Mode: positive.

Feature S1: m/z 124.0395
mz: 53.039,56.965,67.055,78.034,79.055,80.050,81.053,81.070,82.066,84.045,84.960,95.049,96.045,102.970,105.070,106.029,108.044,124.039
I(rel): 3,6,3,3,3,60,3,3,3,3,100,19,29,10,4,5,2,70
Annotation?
Tentatively nicotinic acid, O=C(O)c1cccnc1 (C6H5NO2, [M+H]+). Observed at 105 s.

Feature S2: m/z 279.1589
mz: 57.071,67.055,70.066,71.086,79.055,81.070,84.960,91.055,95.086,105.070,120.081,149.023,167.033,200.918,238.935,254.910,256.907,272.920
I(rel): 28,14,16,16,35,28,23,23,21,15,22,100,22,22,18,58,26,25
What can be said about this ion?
By mass alone: 120.081 C8H10N+, 105.070 C8H9+, 95.086 C7H11+, 91.055 C7H7+, 81.070 C6H9+, 79.055 C6H7+, 71.086 C5H11+, 70.066 C4H8N+, 67.055 C5H7+, 57.071 C4H9+. Often a marker: 120.081 (phenylalanine immonium), 91.055 (benzyl or tropylium), 70.066 (proline immonium); isomers are possible. Observed at 105 s.

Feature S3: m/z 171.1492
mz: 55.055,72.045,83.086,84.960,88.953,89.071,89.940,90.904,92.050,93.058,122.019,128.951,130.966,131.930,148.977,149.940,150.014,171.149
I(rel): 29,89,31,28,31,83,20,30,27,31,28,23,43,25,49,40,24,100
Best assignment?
Tentatively 3-Cyclohexyl-1,1-dimethylurea, CN(C)C(=O)NC1CCCCC1 or a related isomer (C9H18N2O, [M+H]+). Observed at 106 s.

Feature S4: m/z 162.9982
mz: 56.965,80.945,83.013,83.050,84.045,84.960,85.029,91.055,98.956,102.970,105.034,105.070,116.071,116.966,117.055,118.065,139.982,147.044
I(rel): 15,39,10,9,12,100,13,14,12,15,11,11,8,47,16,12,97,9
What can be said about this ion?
Likely inorganic or metal-containing ion. Observed at 106 s.

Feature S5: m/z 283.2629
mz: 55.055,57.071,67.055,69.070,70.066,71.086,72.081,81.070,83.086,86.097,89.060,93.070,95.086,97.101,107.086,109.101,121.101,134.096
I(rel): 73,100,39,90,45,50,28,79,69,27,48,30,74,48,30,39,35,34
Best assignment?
By mass alone: 109.101 C8H13+, 97.101 C7H13+, 95.086 C7H11+, 89.060 C4H9O2+, 83.086 C6H11+, 81.070 C6H9+, 72.081 C4H10N+, 71.086 C5H11+, 70.066 C4H8N+, 69.070 C5H9+, 67.055 C5H7+, 57.071 C4H9+, 55.055 C4H7+. Often a marker: 89.060 (polyethylene glycol unit), 70.066 (proline immonium); isomers are possible. Observed at 106 s.

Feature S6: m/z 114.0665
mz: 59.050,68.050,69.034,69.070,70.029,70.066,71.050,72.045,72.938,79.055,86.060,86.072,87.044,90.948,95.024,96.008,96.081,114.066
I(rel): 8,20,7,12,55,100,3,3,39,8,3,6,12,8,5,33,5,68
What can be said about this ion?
Best ion formula, uncertain: C4H8N3O+. Observed at 106 s.

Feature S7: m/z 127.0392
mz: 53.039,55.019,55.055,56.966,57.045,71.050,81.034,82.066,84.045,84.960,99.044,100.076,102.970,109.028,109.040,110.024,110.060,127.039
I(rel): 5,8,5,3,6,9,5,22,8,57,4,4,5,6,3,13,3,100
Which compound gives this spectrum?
Best ion formula, uncertain: C6H7O3+. This scan alone may not settle the call. Observed at 107 s.

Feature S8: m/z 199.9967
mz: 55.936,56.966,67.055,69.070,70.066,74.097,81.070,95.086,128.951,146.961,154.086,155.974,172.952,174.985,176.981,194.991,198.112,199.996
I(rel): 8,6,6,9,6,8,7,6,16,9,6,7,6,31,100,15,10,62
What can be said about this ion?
Probably not a sample metabolite as such: iron adduct ion, FeC2H9N4O2Na+. Observed at 107 s.

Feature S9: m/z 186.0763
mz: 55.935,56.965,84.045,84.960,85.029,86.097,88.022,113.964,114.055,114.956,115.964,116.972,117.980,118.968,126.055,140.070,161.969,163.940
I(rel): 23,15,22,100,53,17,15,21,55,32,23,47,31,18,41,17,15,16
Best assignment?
The ion is C8H12NO4+. This scan alone may not settle the call. Some main peaks are unassigned, so the spectrum may be mixed. Observed at 107 s.

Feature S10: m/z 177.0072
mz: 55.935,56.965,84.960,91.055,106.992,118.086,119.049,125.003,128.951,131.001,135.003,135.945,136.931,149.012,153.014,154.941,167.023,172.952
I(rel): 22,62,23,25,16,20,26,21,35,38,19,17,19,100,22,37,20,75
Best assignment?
Probably not a sample metabolite as such: iron adduct ion, FeC2H9N4O2+. Observed at 108 s.

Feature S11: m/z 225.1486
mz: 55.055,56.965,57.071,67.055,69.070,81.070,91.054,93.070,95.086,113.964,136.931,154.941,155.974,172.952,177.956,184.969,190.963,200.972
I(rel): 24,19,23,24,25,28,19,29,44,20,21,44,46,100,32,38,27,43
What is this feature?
By mass alone: 95.086 C7H11+, 93.070 C7H9+, 91.054 C7H7+, 81.070 C6H9+, 69.070 C5H9+, 67.055 C5H7+, 57.071 C4H9+, 55.055 C4H7+. Often a marker: 91.054 (benzyl or tropylium); isomers are possible. Observed at 108 s.

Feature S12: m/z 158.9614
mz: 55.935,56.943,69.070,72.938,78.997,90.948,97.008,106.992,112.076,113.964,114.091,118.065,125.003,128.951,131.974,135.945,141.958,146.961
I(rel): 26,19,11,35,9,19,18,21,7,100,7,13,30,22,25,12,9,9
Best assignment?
Probably not a sample metabolite as such: iron adduct ion, FeC3H5NO3+. Observed at 108 s.

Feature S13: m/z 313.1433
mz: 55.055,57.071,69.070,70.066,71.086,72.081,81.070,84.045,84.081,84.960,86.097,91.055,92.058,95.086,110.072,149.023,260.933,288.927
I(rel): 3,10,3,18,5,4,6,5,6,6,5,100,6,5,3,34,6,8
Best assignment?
By mass alone: 91.055 C7H7+, 86.097 C5H12N+, 84.081 C5H10N+, 84.045 C4H6NO+, 81.070 C6H9+, 70.066 C4H8N+, 57.071 C4H9+. Often a marker: 91.055 (benzyl or tropylium), 70.066 (proline immonium); isomers are possible. Observed at 109 s.

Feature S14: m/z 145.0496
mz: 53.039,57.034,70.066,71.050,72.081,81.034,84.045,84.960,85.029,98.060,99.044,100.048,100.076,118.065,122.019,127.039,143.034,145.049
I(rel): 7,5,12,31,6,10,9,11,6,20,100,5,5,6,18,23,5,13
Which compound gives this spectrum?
Precursor loses H2O to 127.039, CH2O2 to 99.044, CH2O2 + H2O to 81.034, C2H2O3 to 71.050. By mass alone: 99.044 C5H7O2+, 85.029 C4H5O2+, 84.045 C4H6NO+, 81.034 C5H5O+, 71.050 C4H7O+, 53.039 C4H5+. Observed at 109 s.

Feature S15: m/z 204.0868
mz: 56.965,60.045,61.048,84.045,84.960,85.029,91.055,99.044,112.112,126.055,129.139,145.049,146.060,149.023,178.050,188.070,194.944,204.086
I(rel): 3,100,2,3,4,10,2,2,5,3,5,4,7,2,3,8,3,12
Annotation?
Best ion formula, uncertain: C8H14NO5+. Another ion of the same compound would help confirm this. Observed at 110 s.
Peak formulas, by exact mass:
  60.045 = C2H6NO+
  85.029 = C4H5O2+
  204.086 = C8H14NO5+ precursor

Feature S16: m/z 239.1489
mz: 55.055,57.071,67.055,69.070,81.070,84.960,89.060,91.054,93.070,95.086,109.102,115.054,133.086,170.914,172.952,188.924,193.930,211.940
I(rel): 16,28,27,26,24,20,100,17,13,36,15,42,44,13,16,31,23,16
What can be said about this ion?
By mass alone: 109.102 C8H13+, 89.060 C4H9O2+, 69.070 C5H9+, 67.055 C5H7+, 57.071 C4H9+, 55.055 C4H7+. Often a marker: 89.060 (polyethylene glycol unit); isomers are possible. Observed at 110 s.

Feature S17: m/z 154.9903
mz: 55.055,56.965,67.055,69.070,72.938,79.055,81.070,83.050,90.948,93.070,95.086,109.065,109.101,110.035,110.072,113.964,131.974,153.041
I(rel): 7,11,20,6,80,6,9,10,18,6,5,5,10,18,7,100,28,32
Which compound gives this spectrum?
Probably not a sample metabolite as such: iron adduct ion, FeC4H7N2O+. Observed at 110 s.

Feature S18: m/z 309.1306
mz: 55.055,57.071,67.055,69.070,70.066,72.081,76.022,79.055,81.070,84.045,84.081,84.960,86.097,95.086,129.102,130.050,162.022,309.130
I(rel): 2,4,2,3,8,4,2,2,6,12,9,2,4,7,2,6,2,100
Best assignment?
Best ion formula, uncertain: C12H17N6O4+. Another ion of the same compound would help confirm this. Observed at 110 s.
Peak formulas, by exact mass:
  55.055 = C4H7+
  57.071 = C4H9+
  67.055 = C5H7+
  69.070 = C5H9+
  70.066 = C4H8N+
  72.081 = C4H10N+
  79.055 = C6H7+
  81.070 = C6H9+
  84.045 = C4H6NO+
  84.081 = C5H10N+
  86.097 = C5H12N+
  95.086 = C7H11+
  130.050 = C5H8NO3+
  309.130 = C12H17N6O4+ precursor

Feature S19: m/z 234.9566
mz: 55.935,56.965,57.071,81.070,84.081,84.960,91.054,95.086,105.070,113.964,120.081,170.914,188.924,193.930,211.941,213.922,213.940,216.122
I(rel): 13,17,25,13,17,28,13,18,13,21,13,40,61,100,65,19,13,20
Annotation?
Likely inorganic or metal-containing ion. Observed at 111 s.

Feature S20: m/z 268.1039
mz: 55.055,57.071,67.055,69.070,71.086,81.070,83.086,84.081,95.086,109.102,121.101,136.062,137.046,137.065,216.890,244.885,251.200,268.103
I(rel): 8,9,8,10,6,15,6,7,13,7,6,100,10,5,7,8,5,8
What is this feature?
Likely Adenosine, Nc1ncnc2c1ncn2C1OC(CO)C(O)C1O or a close isomer (C10H13N5O4, [M+H]+). Likely class: Purine nucleosides. Observed at 111 s.
Peak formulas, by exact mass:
  55.055 = C4H7+
  57.071 = C4H9+
  67.055 = C5H7+
  69.070 = C5H9+
  71.086 = C5H11+
  81.070 = C6H9+
  83.086 = C6H11+
  84.081 = C5H10N+
  95.086 = C7H11+
  136.062 = C5H6N5+
  137.046 = C5H5N4O+
  268.103 = C10H14N5O4+ precursor
Candidates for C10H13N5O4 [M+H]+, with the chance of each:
  37% Adenosine, Nc1ncnc2c1ncn2C1OC(CO)C(O)C1O
  63% something else

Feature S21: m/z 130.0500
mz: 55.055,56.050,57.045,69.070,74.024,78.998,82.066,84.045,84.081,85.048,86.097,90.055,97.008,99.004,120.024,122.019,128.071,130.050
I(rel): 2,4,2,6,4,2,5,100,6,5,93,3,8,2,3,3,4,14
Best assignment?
Likely Pyroglutamic acid, O=C1CCC(C(=O)O)N1 or a close isomer (C5H7NO3, [M+H]+). Likely class: Carboxylic acids and derivatives. Observed at 112 s.
Peak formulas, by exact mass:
  84.045 = C4H6NO+ loss of CH2O2
  130.050 = C5H8NO3+ precursor
Candidates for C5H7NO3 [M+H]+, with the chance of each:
  39% Pyroglutamic acid, O=C1CCC(C(=O)O)N1
  3% 4-hydroxy-2,3-dihydro-1H-pyrrole-2-carboxylic acid, O=C(O)C1CC(O)=CN1
  58% something else

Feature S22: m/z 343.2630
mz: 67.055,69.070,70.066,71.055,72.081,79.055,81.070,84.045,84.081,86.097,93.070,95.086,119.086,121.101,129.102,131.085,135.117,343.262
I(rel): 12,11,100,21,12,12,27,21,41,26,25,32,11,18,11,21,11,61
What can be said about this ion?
By mass alone: 135.117 C10H15+, 131.085 C10H11+, 121.101 C9H13+, 119.086 C9H11+, 95.086 C7H11+, 93.070 C7H9+, 86.097 C5H12N+, 84.081 C5H10N+, 84.045 C4H6NO+, 81.070 C6H9+, 79.055 C6H7+, 72.081 C4H10N+, 70.066 C4H8N+, 69.070 C5H9+, 67.055 C5H7+. Often a marker: 86.097 (leucine or isoleucine immonium), 84.081 (lysine or pipecolate immonium), 84.045 (glutamate or glutamine fragment); isomers are possible. Observed at 112 s.

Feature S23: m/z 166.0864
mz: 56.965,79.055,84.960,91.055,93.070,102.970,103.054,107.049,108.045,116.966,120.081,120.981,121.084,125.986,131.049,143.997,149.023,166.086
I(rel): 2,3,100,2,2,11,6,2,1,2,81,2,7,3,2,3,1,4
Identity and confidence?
C9H12NO2+; most likely C9H11NO2 as [M+H]+. No structure assigned. Some main peaks are unassigned, so the spectrum may be mixed. Observed at 113 s.

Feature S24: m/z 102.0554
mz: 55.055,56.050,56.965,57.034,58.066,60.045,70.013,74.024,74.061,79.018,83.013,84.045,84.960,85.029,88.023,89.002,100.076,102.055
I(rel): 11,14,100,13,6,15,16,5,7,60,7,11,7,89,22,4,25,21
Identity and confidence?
Best ion formula, uncertain: C4H8NO2+. Some main peaks are unassigned, so the spectrum may be mixed. Observed at 113 s.

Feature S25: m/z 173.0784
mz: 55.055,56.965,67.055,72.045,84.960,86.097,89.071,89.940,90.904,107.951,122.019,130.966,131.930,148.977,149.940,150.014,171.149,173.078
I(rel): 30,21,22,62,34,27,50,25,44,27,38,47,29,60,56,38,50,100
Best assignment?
No annotation. Observed at 113 s.

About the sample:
Organism: Mus musculus
MS platform: Q Exactive Plus
Run details: time: 17 days after infection; treatment: infected, vehicle (water); strain: C3H/HeJ; material: oesophagus; health: acute Chagas disease; method: C8 column, positive mode, Q Exactive Plus
Data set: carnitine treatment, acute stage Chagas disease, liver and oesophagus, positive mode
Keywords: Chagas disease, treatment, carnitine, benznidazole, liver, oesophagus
